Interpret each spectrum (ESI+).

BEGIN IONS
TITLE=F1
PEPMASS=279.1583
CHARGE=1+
95.0853 56 C7H11+
109.1009 31
123.1171 22
137.1331 31
149.0233 999 C8H5O3+
262.1796 65
END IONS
Tentatively Dibutyl phthalate, CCCCOC(=O)c1ccccc1C(=O)OCCCC or a related isomer (C16H22O4, [M+H]+). It comes off at 7.2 min.
Ranked candidates for C16H22O4 [M+H]+: Dibutyl phthalate, CCCCOC(=O)c1ccccc1C(=O)OCCCC, p=0.51; Diisobutyl phthalate, CC(C)COC(=O)c1ccccc1C(=O)OCC(C)C, p=0.07; MEHP, CCCCC(CC)COC(=O)c1ccccc1C(=O)O, p=0.05; not listed, p=0.37

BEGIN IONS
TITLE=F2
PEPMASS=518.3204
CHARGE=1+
104.1068 352 C5H14NO+
146.9819 127 C2H5NaO4P+
313.2739 92 C19H37O3+
459.2483 999 C21H41NaO7P+ (loss of C3H9N)
518.3215 95 C24H50NNaO7P+ precursor
END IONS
Probably LPC 16:0, C24H50NO7P, as [M+Na]+. It comes off at 7.4 min.

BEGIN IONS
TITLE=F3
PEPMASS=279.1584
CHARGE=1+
95.0853 42 C7H11+
109.1009 33
123.1166 28
137.1325 27
149.0233 999 C8H5O3+
261.2213 22
262.1800 35
END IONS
Tentatively Dibutyl phthalate, CCCCOC(=O)c1ccccc1C(=O)OCCCC or a related isomer (C16H22O4, [M+H]+). It comes off at 7.0 min.
Ranked candidates for C16H22O4 [M+H]+: Dibutyl phthalate, CCCCOC(=O)c1ccccc1C(=O)OCCCC, p=0.52; Diisobutyl phthalate, CC(C)COC(=O)c1ccccc1C(=O)OCC(C)C, p=0.07; MEHP, CCCCC(CC)COC(=O)c1ccccc1C(=O)O, p=0.05; not listed, p=0.36

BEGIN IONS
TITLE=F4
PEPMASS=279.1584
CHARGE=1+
95.0852 21
109.1012 22
149.0233 999 C8H5O3+
262.1802 38
END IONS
Tentatively Dibutyl phthalate, CCCCOC(=O)c1ccccc1C(=O)OCCCC or a related isomer (C16H22O4, [M+H]+). Class: Benzene and substituted derivatives. It comes off at 6.5 min.
Ranked candidates for C16H22O4 [M+H]+: Dibutyl phthalate, CCCCOC(=O)c1ccccc1C(=O)OCCCC, p=0.52; Diisobutyl phthalate, CC(C)COC(=O)c1ccccc1C(=O)OCC(C)C, p=0.07; MEHP, CCCCC(CC)COC(=O)c1ccccc1C(=O)O, p=0.05; not listed, p=0.36

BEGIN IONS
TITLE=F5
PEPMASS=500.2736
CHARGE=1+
120.9661 27
145.9978 23
195.0028 26
337.2735 76 C21H37O3+
377.2660 20
439.2216 130 C21H37NaO6P+ (loss of C2H7NO)
457.2321 999 C21H39NaO7P+ (loss of C2H5N)
END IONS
A weak lead: LPE 18:2, C23H44NO7P, [M+Na]+. It comes off at 7.1 min.

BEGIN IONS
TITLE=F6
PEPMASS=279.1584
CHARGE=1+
95.0853 39
149.0233 999 C8H5O3+
262.1800 36
END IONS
Tentatively Dibutyl phthalate, CCCCOC(=O)c1ccccc1C(=O)OCCCC or a related isomer (C16H22O4, [M+H]+). It comes off at 6.7 min.
Ranked candidates for C16H22O4 [M+H]+: Dibutyl phthalate, CCCCOC(=O)c1ccccc1C(=O)OCCCC, p=0.52; Diisobutyl phthalate, CC(C)COC(=O)c1ccccc1C(=O)OCC(C)C, p=0.07; MEHP, CCCCC(CC)COC(=O)c1ccccc1C(=O)O, p=0.05; not listed, p=0.36

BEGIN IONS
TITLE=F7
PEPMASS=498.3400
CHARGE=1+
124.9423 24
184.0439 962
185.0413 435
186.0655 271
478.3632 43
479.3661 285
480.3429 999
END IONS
Tentative composition C27H48NO7+. A better scan would help confirm this. Much of the strong signal is not assigned to this ion. It comes off at 7.3 min.

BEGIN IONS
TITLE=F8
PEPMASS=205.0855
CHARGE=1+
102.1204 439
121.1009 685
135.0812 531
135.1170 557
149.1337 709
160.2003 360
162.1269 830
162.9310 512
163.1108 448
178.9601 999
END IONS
Tentative composition C12H13O3+. A better scan would help confirm this. It comes off at 7.1 min.

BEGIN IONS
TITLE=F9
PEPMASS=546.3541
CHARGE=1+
104.1068 392 C5H14NO+
146.9819 20
184.0734 999 C5H15NO4P+
258.1103 24
528.3446 92 C28H51NO6P+ (loss of H2O)
546.3556 183 C28H53NO7P+ precursor
END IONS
Probably LPC 20:3, C28H52NO7P, as [M+H]+. It comes off at 7.4 min.

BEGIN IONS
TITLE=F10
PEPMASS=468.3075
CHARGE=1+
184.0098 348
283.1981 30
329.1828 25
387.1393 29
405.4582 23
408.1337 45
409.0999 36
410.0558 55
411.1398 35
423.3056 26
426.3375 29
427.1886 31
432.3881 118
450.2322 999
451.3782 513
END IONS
Tentative composition C22H47NO7P+. A better scan would help confirm this. Much of the strong signal is not assigned to this ion. It comes off at 6.4 min.

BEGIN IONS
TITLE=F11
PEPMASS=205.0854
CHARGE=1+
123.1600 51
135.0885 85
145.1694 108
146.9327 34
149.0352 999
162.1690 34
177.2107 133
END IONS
Tentative composition C12H13O3+. A better scan would help confirm this. Much of the strong signal is not assigned to this ion. It comes off at 7.3 min.

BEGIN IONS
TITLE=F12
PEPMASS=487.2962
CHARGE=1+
319.1093 186 C17H20O4P+
375.1716 999 C21H28O4P+
431.2346 147 C25H36O4P+ (loss of C4H8)
END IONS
Tentatively CC(C)(C)c1cc2c(c(C(C)(C)C)c1)OP(=O)(O)Oc1c(cc(C(C)(C)C)cc1C(C)(C)C)C2 (C29H43O4P, [M+H]+). It comes off at 6.0 min.
Ranked candidates for C29H43O4P [M+H]+: CC(C)(C)c1cc2c(c(C(C)(C)C)c1)OP(=O)(O)Oc1c(cc(C(C)(C)C)cc1C(C)(C)C)C2, p=0.53; CC(C)(C)c1ccc2c(C(C)(C)C)c1Cc1c(C(C)(C)C)ccc(c1C(C)(C)C)OP(=O)(O)O2, p=0.04; COP1(=O)Oc2c(cc(C(C)(C)C)cc2C(C)(C)C)-c2cc(C(C)(C)C)cc(C(C)(C)C)c2O1, p=0.04; CC(C)(C)c1cc2c(c(C(C)(C)C)c1)Cc1c(cc(C(C)(C)C)cc1C(C)(C)C)OP(=O)(O)O2, p=0.04; not listed, p=0.35

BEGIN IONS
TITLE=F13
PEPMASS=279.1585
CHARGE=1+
95.0850 31
109.1008 29
149.0232 999 C8H5O3+
262.1803 40
END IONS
Tentatively Dibutyl phthalate, CCCCOC(=O)c1ccccc1C(=O)OCCCC or a related isomer (C16H22O4, [M+H]+). It comes off at 6.3 min.
Ranked candidates for C16H22O4 [M+H]+: Dibutyl phthalate, CCCCOC(=O)c1ccccc1C(=O)OCCCC, p=0.52; Diisobutyl phthalate, CC(C)COC(=O)c1ccccc1C(=O)OCC(C)C, p=0.07; MEHP, CCCCC(CC)COC(=O)c1ccccc1C(=O)O, p=0.05; not listed, p=0.36

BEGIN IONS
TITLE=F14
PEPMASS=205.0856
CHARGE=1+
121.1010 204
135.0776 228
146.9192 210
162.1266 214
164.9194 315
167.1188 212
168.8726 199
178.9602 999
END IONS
Likely inorganic or metal-containing ion. A better scan would help confirm this. It comes off at 6.4 min.

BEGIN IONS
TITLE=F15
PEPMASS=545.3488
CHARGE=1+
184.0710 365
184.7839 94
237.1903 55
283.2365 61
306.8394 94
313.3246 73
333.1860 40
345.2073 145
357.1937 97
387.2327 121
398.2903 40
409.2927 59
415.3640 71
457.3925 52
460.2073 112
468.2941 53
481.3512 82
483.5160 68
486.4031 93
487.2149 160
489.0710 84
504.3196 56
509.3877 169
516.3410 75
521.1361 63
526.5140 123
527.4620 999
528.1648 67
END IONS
Tentative composition C31H50N2O4P+. This ion alone may not settle the call. Much of the strong signal is not assigned to this ion. It comes off at 6.2 min.

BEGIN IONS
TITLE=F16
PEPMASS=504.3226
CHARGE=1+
103.8757 31
128.9531 65
134.0941 32
136.8795 33
162.1187 38
194.7891 37
247.2875 32
262.9135 39
319.1072 75
343.1267 61
371.1617 175
375.1715 999 C21H28O4P+
392.3408 38
431.2340 670 C25H36O4P+ (loss of C4H11N)
439.8242 35
444.4016 35
445.2361 49
446.0222 38
467.0517 32
483.4564 38
487.2964 206 C29H44O4P+ (loss of NH3)
END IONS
Tentatively CC(C)(C)c1cc2c(c(C(C)(C)C)c1)OP(=O)(O)Oc1c(cc(C(C)(C)C)cc1C(C)(C)C)C2 (C29H43O4P, [M+NH4]+). A better scan would help confirm this. It comes off at 6.3 min.
Ranked candidates for C29H43O4P [M+NH4]+: CC(C)(C)c1cc2c(c(C(C)(C)C)c1)OP(=O)(O)Oc1c(cc(C(C)(C)C)cc1C(C)(C)C)C2, p=0.52; not listed, p=0.48

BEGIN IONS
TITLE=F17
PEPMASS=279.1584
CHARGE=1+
95.0852 38
109.1010 39
121.1003 25
123.1168 29
137.1326 25
149.0233 999 C8H5O3+
252.9273 22
261.2218 41
262.1806 72
END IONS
Tentatively Dibutyl phthalate, CCCCOC(=O)c1ccccc1C(=O)OCCCC or a related isomer (C16H22O4, [M+H]+). It comes off at 5.9 min.
Ranked candidates for C16H22O4 [M+H]+: Dibutyl phthalate, CCCCOC(=O)c1ccccc1C(=O)OCCCC, p=0.51; Diisobutyl phthalate, CC(C)COC(=O)c1ccccc1C(=O)OCC(C)C, p=0.07; MEHP, CCCCC(CC)COC(=O)c1ccccc1C(=O)O, p=0.05; not listed, p=0.37

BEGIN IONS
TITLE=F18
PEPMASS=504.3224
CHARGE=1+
319.1090 74 C17H20O4P+
375.1714 999 C21H28O4P+
431.2343 678 C25H36O4P+ (loss of C4H11N)
487.2963 207 C29H44O4P+ (loss of NH3)
END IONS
Tentative composition C29H47NO4P+. It comes off at 6.0 min.
Ranked candidates for C29H43O4P [M+NH4]+: CC(C)(C)c1cc2c(c(C(C)(C)C)c1)OP(=O)(O)Oc1c(cc(C(C)(C)C)cc1C(C)(C)C)C2, p=0.47; not listed, p=0.53

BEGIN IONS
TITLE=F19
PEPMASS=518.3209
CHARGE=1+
104.1069 29
146.9819 945 C2H5NaO4P+
313.2739 709 C19H37O3+
314.2776 23
335.2560 35
459.2484 999 C21H41NaO7P+ (loss of C3H9N)
460.2505 38
518.3217 214 C24H50NNaO7P+ precursor
END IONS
A weak lead: LPC 16:0, C24H50NO7P, [M+Na]+. It comes off at 7.2 min.

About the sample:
Species: Homo sapiens
Mass spectrometer: LTQ Velos ETD
Clinical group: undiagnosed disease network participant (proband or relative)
Material: blood plasma
Method: LC-MS/MS lipidomics positive mode
Study: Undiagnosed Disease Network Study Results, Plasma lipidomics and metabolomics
